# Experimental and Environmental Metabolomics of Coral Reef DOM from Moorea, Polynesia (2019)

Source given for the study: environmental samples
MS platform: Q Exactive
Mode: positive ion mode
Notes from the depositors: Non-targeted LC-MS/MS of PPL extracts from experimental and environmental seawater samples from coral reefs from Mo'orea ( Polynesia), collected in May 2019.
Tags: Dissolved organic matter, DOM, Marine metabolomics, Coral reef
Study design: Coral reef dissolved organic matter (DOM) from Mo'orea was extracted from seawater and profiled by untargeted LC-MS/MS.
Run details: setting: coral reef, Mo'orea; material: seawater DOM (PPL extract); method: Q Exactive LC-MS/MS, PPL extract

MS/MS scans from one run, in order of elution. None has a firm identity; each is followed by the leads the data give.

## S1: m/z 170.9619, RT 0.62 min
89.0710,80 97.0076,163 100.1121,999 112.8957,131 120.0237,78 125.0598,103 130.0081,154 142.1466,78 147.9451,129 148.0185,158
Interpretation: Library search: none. No formula scored well.

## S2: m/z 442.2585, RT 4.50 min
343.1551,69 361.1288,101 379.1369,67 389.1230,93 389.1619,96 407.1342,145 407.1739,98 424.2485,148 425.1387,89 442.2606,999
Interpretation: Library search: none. No formula scored well. Precursor loses H2O to 424.2485.

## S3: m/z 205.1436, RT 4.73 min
75.0444,439 [C3H7O2+ (C7H14O2 lost)] 97.0649,619 [C6H9O+ (C4H12O3 lost)] 99.0441,126 [C5H7O2+ (C5H14O2 lost)] 107.0607,137 115.0754,999 [C6H11O2+ (C4H10O2 lost)] 138.0632,336 145.1013,175 147.0804,121 159.0805,130 159.1172,177
Interpretation: Likely formula C10H20O4 ([M+H]+, ion C10H21O4+). Confidence 0.82.

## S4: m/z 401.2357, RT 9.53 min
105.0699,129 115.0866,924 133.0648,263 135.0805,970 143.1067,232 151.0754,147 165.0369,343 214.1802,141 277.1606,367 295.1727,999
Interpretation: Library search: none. No formula scored well. Small ions: 151.0754 C9H11O2+, 143.1067 C8H15O2+, 135.0805 C9H11O+, 115.0866 C5H11N2O+, 105.0699 C8H9+.

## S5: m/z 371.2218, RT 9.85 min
90.0914,275 127.0754,447 [C7H11O2+] 133.0648,338 [C9H9O+] 149.0598,343 [C9H9O2+] 161.0598,215 [C10H9O2+] 189.0910,215 [C12H13O2+ (C11H18O2 lost)] 268.2637,200 282.2792,999 315.1592,484 [C19H23O4+ (C4H8 lost)] 371.2222,627 [C23H31O4+ precursor]
Interpretation: Ion formula probably C23H31O4+. Confidence 0.72.

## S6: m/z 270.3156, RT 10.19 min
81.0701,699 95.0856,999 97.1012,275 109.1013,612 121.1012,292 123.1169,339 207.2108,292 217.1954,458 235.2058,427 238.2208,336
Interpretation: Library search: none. Formula candidates: C18H40N+ (score 0.30, explains 67%).

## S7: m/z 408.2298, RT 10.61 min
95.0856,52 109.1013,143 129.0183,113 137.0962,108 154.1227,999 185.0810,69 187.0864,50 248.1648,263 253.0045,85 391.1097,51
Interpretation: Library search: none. No formula scored well. Small ions: 154.1227 C9H16NO+, 137.0962 C9H13O+, 129.0183 C5H5O4+, 109.1013 C8H13+, 95.0856 C7H11+.

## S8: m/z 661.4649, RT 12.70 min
109.1011,95 [C8H13+] 173.1173,25 [C9H17O3+] 195.0993,63 [C9H16NaO3+] 405.2257,135 [C21H34NaO6+] 467.3722,32 468.3739,18 489.3545,175 [C28H50NaO5+ (C9H16O3 lost)] 503.0883,18 545.2731,18 661.4652,999 [C37H66NaO8+ precursor]
Interpretation: Ion formula probably C37H66NaO8+.
